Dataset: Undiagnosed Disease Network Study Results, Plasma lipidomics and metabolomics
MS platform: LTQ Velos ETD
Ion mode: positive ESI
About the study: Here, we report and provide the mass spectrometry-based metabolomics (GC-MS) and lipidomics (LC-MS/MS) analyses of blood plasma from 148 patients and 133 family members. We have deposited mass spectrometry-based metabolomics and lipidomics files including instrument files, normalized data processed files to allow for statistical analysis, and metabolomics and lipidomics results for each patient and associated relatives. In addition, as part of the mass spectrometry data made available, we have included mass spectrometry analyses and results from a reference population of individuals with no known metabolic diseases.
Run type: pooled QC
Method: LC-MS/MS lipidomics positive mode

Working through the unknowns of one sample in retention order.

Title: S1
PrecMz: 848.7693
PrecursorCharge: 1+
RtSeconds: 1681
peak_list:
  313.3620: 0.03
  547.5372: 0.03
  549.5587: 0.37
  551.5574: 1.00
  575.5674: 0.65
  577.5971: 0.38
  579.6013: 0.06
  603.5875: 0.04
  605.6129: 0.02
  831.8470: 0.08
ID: The ion is C53H102NO6+. A better scan would help confirm this.

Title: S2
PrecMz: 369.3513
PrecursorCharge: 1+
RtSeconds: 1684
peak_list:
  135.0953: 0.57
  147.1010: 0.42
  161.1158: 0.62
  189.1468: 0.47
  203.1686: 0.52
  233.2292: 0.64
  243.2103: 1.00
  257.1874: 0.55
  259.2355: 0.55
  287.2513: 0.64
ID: Tentative composition C27H45+. Much of the strong signal is not assigned to this ion.

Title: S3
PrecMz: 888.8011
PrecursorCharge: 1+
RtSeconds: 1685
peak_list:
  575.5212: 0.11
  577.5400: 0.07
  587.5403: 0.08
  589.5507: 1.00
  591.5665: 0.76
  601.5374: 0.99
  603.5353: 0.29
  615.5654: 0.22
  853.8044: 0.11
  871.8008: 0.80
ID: Tentative composition C56H106NO6+.

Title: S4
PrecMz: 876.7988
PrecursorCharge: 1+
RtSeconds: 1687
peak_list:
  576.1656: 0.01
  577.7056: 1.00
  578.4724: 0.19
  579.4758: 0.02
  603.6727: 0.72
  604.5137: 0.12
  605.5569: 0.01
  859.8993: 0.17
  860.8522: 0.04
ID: Tentative composition C55H106NO6+. A better scan would help confirm this.

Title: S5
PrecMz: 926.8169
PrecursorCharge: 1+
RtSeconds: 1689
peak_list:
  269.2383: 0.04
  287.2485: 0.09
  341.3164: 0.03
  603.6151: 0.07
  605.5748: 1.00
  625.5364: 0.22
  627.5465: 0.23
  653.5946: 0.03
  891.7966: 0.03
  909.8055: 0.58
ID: Tentative composition C59H108NO6+.

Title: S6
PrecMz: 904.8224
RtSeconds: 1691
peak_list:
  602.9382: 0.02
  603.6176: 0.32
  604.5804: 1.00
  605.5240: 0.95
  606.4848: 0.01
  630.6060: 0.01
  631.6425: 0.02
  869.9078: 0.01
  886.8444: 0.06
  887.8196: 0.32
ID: Tentative composition C57H108NO6+. What was isolated is the M+2 isotope of that ion.

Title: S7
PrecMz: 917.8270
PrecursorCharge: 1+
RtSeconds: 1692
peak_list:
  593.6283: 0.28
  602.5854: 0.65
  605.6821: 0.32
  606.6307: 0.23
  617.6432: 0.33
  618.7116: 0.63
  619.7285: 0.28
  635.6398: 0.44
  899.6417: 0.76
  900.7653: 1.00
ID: Tentative composition C57H109N2O6+. This ion alone may not settle the call.

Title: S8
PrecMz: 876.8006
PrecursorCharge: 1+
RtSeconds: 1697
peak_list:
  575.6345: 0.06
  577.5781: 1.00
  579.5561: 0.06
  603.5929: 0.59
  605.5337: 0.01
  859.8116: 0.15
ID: The ion is C55H106NO6+. Class: Glycerolipids. A better scan would help confirm this. Confidence 0.97.
